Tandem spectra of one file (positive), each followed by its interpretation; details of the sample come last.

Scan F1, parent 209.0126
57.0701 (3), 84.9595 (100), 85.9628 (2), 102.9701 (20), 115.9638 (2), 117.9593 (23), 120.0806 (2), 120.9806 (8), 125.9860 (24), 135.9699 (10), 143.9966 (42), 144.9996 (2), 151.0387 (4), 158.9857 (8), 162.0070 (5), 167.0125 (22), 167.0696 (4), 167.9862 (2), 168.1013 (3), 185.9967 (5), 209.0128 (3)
Likely inorganic or metal-containing ion. This scan alone may not settle the call. Confidence 0.78. Eluted at 729 s.

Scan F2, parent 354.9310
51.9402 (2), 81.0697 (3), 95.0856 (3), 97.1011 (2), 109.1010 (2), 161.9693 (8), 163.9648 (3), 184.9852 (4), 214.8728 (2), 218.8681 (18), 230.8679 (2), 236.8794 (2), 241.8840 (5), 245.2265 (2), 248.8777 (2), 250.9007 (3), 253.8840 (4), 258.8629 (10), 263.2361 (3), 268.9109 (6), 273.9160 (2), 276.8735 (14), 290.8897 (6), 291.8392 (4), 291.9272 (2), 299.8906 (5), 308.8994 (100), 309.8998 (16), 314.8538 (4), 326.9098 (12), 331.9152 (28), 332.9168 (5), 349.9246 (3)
Likely inorganic or metal-containing ion. Confidence 0.80. Eluted at 728 s.

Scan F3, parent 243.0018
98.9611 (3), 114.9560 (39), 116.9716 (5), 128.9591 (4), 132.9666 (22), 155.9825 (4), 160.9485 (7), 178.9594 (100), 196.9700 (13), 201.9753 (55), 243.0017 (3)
Likely inorganic or metal-containing ion. Confidence 0.80. Eluted at 728 s.

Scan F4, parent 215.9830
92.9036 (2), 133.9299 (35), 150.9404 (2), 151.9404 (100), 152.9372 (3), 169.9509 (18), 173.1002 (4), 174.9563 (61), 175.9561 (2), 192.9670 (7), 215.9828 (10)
Likely inorganic or metal-containing ion. Confidence 0.80. Eluted at 729 s.

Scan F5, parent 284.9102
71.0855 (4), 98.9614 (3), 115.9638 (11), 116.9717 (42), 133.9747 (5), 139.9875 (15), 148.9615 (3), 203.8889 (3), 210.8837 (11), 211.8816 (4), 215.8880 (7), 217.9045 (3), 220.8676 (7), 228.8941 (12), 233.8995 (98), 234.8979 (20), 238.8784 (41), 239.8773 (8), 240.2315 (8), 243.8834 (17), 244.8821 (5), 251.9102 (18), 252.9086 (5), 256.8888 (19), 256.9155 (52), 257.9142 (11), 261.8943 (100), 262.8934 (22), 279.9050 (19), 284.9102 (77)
Likely inorganic or metal-containing ion. Confidence 0.80. Eluted at 727 s.

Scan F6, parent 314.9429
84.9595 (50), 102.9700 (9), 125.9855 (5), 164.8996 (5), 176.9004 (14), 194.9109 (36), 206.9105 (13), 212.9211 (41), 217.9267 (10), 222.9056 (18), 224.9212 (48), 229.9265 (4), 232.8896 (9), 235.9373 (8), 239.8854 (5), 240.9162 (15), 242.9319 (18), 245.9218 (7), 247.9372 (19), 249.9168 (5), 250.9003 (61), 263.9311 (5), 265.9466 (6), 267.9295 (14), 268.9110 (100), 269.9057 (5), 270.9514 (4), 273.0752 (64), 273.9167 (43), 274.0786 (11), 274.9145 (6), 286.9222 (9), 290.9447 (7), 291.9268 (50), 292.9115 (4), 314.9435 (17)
Likely inorganic or metal-containing ion. Confidence 0.80. Eluted at 729 s.

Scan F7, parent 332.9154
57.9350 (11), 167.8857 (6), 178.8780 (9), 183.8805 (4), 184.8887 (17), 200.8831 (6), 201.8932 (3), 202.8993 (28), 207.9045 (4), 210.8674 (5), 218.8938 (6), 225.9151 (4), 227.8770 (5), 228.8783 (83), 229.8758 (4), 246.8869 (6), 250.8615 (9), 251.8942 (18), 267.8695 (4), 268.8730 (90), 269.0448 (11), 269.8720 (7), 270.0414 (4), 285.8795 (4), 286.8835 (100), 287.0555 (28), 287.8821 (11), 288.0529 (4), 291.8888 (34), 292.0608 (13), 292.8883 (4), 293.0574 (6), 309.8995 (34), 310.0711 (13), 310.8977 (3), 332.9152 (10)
Likely inorganic or metal-containing ion. Confidence 0.80. Eluted at 728 s.

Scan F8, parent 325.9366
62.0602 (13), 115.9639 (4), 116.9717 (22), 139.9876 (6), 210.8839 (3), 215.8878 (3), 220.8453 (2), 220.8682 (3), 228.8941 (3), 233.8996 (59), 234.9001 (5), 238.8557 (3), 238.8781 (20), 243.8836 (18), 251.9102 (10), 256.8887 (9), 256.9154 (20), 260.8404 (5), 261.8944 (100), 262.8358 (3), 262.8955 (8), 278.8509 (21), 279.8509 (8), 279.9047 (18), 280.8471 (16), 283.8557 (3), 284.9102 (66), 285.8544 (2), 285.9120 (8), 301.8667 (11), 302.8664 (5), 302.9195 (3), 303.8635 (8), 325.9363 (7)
Likely inorganic or metal-containing ion. Confidence 0.80. Eluted at 727 s.

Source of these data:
Organism: Alternaria
Mass spectrometer: Q Exactive
Sample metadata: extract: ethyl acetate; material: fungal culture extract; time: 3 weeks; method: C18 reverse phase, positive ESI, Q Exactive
Study: Chemical and Genetic Fungal Diversity
MassIVE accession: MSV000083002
